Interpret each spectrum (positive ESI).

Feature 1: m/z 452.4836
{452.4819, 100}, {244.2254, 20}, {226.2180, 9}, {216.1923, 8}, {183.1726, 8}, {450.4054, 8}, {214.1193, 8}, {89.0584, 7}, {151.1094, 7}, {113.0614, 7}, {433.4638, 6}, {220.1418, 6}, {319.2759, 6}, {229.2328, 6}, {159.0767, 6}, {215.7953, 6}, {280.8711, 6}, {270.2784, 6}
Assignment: Ion formula probably C30H62NO+. This scan alone may not settle the call. Eluted at 9.2 min.

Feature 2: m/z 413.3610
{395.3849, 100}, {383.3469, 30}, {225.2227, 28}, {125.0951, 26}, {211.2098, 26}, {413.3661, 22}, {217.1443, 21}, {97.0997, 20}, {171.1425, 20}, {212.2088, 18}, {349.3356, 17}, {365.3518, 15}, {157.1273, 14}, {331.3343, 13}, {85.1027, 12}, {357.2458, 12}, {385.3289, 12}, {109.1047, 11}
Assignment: Losses from the precursor: C2H4 to 385.3289. Ion formula probably C25H49O4+. This scan alone may not settle the call. Eluted at 9.1 min.

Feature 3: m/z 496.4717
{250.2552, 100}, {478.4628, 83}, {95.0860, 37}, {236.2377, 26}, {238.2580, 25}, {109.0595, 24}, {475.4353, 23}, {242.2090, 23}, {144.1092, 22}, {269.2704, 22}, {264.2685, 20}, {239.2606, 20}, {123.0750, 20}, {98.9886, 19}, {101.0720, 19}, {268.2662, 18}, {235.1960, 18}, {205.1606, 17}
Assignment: Losses from the precursor: H2O to 478.4628. Composition C31H62NO3+; not identified further. Eluted at 9.1 min.

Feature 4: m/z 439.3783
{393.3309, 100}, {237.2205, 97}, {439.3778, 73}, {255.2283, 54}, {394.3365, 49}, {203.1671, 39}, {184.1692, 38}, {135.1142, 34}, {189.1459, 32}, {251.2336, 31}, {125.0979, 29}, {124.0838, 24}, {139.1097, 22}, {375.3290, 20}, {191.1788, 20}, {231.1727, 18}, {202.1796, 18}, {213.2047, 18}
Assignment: No annotation. Eluted at 9.2 min.

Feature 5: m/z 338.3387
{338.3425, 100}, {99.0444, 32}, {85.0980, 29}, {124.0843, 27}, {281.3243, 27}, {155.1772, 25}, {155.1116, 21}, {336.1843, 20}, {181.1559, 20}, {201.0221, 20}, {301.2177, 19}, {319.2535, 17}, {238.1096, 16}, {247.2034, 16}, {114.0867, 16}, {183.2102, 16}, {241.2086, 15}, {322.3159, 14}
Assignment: Ion formula probably C22H44NO+. This scan alone may not settle the call. Some main peaks are unassigned, so the spectrum may be mixed. Eluted at 9.2 min.

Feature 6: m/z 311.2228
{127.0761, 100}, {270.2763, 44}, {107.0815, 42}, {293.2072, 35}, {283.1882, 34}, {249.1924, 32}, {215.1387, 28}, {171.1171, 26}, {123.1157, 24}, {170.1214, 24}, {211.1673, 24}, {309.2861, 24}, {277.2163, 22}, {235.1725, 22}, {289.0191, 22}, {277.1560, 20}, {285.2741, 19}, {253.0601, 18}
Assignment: Ion formula probably C18H31O4+. This scan alone may not settle the call. Some main peaks are unassigned, so the spectrum may be mixed. Eluted at 9.1 min.

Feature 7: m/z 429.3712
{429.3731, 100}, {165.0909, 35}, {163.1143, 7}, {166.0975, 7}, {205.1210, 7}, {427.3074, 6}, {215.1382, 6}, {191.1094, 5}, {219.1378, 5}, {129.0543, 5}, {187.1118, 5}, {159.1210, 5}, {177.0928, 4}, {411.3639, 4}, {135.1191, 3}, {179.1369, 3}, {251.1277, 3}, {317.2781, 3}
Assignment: Fragments: 205.1210 C13H17O2+, 165.0909 C10H13O2+. Ion formula probably C29H49O2+. Estimated probability 0.86. Eluted at 9.2 min.

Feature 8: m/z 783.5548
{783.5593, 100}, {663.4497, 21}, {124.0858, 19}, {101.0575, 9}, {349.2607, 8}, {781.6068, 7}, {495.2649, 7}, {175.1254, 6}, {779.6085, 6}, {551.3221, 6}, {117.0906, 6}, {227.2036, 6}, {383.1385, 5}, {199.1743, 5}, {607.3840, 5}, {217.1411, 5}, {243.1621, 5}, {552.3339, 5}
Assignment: Unknown. Eluted at 9.2 min.

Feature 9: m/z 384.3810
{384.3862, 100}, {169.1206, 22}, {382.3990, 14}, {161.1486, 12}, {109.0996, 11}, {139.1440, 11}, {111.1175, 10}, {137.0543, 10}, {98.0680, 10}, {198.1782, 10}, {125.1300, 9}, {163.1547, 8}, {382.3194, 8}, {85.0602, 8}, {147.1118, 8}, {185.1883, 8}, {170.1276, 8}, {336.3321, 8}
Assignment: Low-mass fragments fit 163.1547 C6H19N4O+, 147.1118 C6H15N2O2+, 111.1175 C8H15+. Eluted at 9.0 min.

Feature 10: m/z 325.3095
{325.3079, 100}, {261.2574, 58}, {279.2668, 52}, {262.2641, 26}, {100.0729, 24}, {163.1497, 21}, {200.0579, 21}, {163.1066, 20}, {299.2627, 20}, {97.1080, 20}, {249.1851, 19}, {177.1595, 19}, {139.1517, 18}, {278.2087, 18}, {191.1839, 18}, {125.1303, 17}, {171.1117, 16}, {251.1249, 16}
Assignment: Losses from the precursor: C2H6O to 279.2668. Main product ions: 279.2668 C19H35O+, 261.2574 C19H33+. Ion formula probably C21H41O2+. Eluted at 9.1 min.

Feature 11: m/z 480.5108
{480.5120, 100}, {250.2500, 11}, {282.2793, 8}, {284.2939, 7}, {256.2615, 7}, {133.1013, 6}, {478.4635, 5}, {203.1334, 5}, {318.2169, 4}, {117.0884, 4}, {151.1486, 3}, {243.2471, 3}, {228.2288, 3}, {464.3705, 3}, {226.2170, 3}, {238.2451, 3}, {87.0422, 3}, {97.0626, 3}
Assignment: Ion formula probably C32H66NO+. This scan alone may not settle the call. Eluted at 9.1 min.

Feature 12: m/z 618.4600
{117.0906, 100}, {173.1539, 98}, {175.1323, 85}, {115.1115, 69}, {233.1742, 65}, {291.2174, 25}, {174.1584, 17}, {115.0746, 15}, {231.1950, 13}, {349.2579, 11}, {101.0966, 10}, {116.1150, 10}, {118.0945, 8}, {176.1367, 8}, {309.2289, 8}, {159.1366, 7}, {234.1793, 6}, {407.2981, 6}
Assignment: Low-mass fragments fit 173.1539 C10H21O2+, 101.0966 C6H13O+. Eluted at 9.0 min.

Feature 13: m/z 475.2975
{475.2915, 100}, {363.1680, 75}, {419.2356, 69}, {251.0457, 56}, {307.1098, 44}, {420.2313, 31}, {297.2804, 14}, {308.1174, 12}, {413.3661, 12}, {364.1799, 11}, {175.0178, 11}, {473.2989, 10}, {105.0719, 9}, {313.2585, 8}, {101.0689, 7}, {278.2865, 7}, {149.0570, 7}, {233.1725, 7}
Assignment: Losses from the precursor: C4H8 to 419.2356. Main product ions: 419.2356 C24H36O4P+, 363.1680 C20H28O4P+, 307.1098 C16H20O4P+, 251.0457 C12H12O4P+. Ion formula probably C28H44O4P+. Estimated probability 0.61. Eluted at 9.1 min.
Chance of each structure for C28H43O4P [M+H]+: CC(C)(C)CC(C)(C)c1ccc(OP(=O)(O)Oc2ccc(C(C)(C)CC(C)(C)C)cc2)cc1: 9%; bis(2,4-ditert-butylphenyl) hydrogen phosphate, CC(C)(C)c1ccc(OP(=O)(O)Oc2ccc(C(C)(C)C)cc2C(C)(C)C)c(C(C)(C)C)c1: 6%; 2-hexyldecyl diphenyl phosphate, CCCCCCCCC(CCCCCC)COP(=O)(Oc1ccccc1)Oc1ccccc1: 3%; none of these: 82%

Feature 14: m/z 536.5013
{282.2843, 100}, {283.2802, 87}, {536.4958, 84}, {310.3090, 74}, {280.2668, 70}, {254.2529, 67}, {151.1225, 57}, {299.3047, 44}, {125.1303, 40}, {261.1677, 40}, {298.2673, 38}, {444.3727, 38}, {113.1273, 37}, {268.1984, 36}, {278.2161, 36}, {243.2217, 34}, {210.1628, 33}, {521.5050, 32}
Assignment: Low-mass fragments fit 151.1225 C9H15N2+. Eluted at 9.0 min.

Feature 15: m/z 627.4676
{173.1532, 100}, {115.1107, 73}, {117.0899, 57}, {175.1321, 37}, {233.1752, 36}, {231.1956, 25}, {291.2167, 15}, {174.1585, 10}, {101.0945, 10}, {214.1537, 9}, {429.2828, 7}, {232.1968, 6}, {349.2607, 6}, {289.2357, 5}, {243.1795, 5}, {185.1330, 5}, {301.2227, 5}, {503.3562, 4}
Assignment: Main product ions: 173.1532 C10H21O2+, 115.1107 C7H15O+. Ion formula probably C32H67O11+. Estimated probability 0.59. Eluted at 9.1 min.

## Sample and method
Organism: Homo sapiens
Mass spectrometer: maXis
Preparation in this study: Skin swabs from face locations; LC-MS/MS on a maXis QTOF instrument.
Material: facial skin swab
Treatment: Colgate facial cleanser
Time: day 1, 8 hours after first use
Study: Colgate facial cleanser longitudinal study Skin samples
